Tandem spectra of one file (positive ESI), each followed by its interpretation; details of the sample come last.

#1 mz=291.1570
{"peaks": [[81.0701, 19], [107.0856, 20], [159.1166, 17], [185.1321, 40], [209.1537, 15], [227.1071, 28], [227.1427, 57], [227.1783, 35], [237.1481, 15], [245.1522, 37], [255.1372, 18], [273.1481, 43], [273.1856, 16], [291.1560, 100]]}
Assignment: Losses from the precursor: H2O to 273.1481, 2 H2O to 255.1372, CH2O2 to 245.1522, CH2O2 + H2O to 227.1427. Ranked ion formulas (unconfirmed): C17H23O4+ (score 0.78, explains 79%). Under C17H23O4+: peaks explained: 273.1481 C17H21O3+, 255.1372 C17H19O2+, 237.1481 C14H21O3+, 227.1427 C16H19O+, 227.1071 C15H15O2+, 209.1537 C13H21O2+, 185.1321 C14H17+, 159.1166 C12H15+, 107.0856 C8H11+, 81.0701 C6H9+. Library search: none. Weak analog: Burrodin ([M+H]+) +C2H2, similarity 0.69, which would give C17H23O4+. Eluted at 507 s.

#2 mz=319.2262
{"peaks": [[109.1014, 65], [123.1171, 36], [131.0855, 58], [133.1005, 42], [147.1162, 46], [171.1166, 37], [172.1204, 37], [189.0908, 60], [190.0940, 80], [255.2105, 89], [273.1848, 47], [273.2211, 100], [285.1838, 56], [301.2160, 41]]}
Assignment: C20H31O3+; most likely C20H30O3 as [M+H]+. No structure assigned. Eluted at 514 s.
Annotated peaks: 301.2160 = C20H29O2+ loss of H2O; 285.1838 = C19H25O2+ loss of CH6O; 273.2211 = C19H29O+ loss of CH2O2; 273.1848 = C18H25O2+ loss of C2H6O; 255.2105 = C19H27+ loss of CH2O2 + H2O; 189.0908 = C12H13O2+; 171.1166 = C13H15+; 147.1162 = C11H15+; 133.1005 = C10H13+; 131.0855 = C10H11+; 123.1171 = C9H15+; 109.1014 = C8H13+

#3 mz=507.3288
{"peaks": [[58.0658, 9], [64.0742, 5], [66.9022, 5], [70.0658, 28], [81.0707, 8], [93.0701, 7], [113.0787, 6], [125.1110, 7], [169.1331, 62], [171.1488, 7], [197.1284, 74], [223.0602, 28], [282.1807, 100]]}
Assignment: Small ions: 93.0701 C7H9+, 81.0707 C6H9+, 70.0658 C4H8N+, 58.0658 C3H8N+. Commonly read as 70.0658 (proline immonium), though other structures fit. No formula scored well. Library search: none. Eluted at 527 s.

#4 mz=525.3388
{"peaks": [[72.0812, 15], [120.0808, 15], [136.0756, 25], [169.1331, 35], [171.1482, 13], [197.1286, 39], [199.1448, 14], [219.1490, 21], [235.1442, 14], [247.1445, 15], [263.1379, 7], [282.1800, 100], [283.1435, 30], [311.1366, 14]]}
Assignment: Small ions: 120.0808 C8H10N+, 72.0812 C4H10N+. Commonly read as 120.0808 (phenylalanine immonium), though other structures fit. No formula scored well. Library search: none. Eluted at 529 s.

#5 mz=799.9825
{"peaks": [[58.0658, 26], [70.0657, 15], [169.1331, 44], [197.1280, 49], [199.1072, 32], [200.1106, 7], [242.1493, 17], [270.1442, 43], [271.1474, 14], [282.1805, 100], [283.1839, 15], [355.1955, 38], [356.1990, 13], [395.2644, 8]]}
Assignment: Small ions: 70.0657 C4H8N+, 58.0658 C3H8N+. No formula scored well. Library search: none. Eluted at 540 s.

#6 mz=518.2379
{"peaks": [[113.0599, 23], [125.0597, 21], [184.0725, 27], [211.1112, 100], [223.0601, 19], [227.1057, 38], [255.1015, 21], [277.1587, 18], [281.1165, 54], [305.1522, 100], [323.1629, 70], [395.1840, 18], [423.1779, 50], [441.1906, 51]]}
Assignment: Small ions: 125.0597 C7H9O2+, 113.0599 C6H9O2+. No formula scored well. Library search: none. Eluted at 540 s.

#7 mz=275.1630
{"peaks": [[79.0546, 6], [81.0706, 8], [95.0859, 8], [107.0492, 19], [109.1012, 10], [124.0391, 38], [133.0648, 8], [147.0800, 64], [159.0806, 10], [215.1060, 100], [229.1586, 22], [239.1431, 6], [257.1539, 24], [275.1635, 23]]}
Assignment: Likely Podocarpic acid, CC1(C(=O)O)CCCC2(C)c3cc(O)ccc3CCC12 (C17H22O3, [M+H]+). Likely class: Prenol lipids. Eluted at 541 s.
Annotated peaks: 275.1635 = C17H23O3+ (precursor); 257.1539 = C17H21O2+ loss of H2O; 239.1431 = C17H19O+ loss of 2 H2O; 229.1586 = C16H21O+ loss of CH2O2; 215.1060 = C14H15O2+ loss of C3H8O; 159.0806 = C11H11O+; 147.0800 = C10H11O+; 133.0648 = C9H9O+; 109.1012 = C8H13+; 107.0492 = C7H7O+ hydroxybenzyl; 95.0859 = C7H11+; 81.0706 = C6H9+; 79.0546 = C6H7+
Possible structures for C17H22O3 [M+H]+ (probability): Podocarpic acid, CC1(C(=O)O)CCCC2(C)c3cc(O)ccc3CCC12 (0.71); 13-Hydroxy-8,11,13-podocarpatrien-18-oic acid, CC1(C(=O)O)CCCC2(C)c3ccc(O)cc3CCC12 (0.08); other (0.21)

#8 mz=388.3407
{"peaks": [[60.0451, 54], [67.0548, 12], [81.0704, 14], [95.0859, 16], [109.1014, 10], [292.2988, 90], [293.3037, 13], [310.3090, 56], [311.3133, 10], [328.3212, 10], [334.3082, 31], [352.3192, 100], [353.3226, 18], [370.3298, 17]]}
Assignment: Tentative composition C22H46NO4+. Eluted at 553 s.

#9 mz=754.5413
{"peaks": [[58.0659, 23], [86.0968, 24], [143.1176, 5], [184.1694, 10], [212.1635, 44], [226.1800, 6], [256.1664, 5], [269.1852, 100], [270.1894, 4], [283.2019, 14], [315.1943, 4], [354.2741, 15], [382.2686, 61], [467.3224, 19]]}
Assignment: Tentatively Hypocrin NPDG C, CCCCCCCC(=O)NC(C)(C)C(=O)NCC(=O)NC(CC(C)C)C(=O)NC(C)(C)C(=O)NCC(=O)NC(C(=O)NC(CO)CC(C)C)C(C)CC or a related isomer (C38H71N7O8, [M+H]+). Eluted at 578 s.
Annotated peaks: 467.3224 = C24H43N4O5+; 283.2019 = C15H27N2O3+; 269.1852 = C14H25N2O3+; 256.1664 = C12H22N3O3+; 226.1800 = C13H24NO2+; 184.1694 = C11H22NO+; 143.1176 = C7H15N2O+; 86.0968 = C5H12N+; 58.0659 = C3H8N+
Possible structures for C38H71N7O8 [M+H]+ (probability): Hypocrin NPDG C, CCCCCCCC(=O)NC(C)(C)C(=O)NCC(=O)NC(CC(C)C)C(=O)NC(C)(C)C(=O)NCC(=O)NC(C(=O)NC(CO)CC(C)C)C(C)CC (0.34); other (0.66)

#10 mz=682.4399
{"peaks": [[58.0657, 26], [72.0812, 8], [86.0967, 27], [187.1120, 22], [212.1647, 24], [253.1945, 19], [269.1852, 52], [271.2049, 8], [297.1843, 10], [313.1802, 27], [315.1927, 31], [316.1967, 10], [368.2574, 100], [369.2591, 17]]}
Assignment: Small ions: 86.0967 C5H12N+, 72.0812 C4H10N+, 58.0657 C3H8N+. Commonly read as 86.0967 (leucine or isoleucine immonium), though other structures fit. No formula scored well. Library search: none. Eluted at 581 s.

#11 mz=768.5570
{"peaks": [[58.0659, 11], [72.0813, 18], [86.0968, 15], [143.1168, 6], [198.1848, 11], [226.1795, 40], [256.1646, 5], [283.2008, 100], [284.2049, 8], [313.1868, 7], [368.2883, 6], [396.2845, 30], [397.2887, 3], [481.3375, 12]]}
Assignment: Tentative composition C39H74N7O8+. Eluted at 584 s.
Annotated peaks: 368.2883 = C15H38N5O5+; 226.1795 = C13H24NO2+; 198.1848 = C12H24NO+; 86.0968 = C5H12N+; 72.0813 = C4H10N+; 58.0659 = C3H8N+

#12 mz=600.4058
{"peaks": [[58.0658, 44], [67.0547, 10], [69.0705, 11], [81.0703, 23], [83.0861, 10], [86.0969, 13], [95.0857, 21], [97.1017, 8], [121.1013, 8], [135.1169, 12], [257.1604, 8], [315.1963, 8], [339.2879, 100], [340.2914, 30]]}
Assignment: Small ions: 135.1169 C10H15+, 121.1013 C9H13+, 97.1017 C7H13+, 95.0857 C7H11+, 86.0969 C5H12N+, 83.0861 C6H11+, 81.0703 C6H9+, 69.0705 C5H9+, 67.0547 C5H7+, 58.0658 C3H8N+. No formula scored well. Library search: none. Eluted at 586 s.

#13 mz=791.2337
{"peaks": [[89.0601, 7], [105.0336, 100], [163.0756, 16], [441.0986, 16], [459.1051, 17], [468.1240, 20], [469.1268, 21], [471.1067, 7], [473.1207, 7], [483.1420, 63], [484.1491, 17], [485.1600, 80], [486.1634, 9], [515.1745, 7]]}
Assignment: Small ions: 89.0601 C4H9O2+. No formula scored well. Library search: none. Eluted at 593 s.

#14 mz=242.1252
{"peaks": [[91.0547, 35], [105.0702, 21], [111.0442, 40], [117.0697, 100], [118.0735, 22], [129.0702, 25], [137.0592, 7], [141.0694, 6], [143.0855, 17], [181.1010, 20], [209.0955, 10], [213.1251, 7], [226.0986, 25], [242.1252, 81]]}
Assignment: The ion is C16H17O2+. What was isolated is the M+1 isotope of that ion. Eluted at 600 s.

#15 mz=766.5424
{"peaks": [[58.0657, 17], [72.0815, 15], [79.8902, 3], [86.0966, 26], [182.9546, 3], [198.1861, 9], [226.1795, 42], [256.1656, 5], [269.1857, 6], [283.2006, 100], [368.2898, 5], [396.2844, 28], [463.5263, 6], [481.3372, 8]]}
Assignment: Small ions: 86.0966 C5H12N+, 72.0815 C4H10N+, 58.0657 C3H8N+. Commonly read as 86.0966 (leucine or isoleucine immonium), though other structures fit. No formula scored well. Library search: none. Eluted at 603 s.

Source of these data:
The study covers: Bacteria, Fungi
Instrument: Q Exactive Plus
Setting: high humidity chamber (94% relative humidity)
Material: building material coupon swab
Dataset: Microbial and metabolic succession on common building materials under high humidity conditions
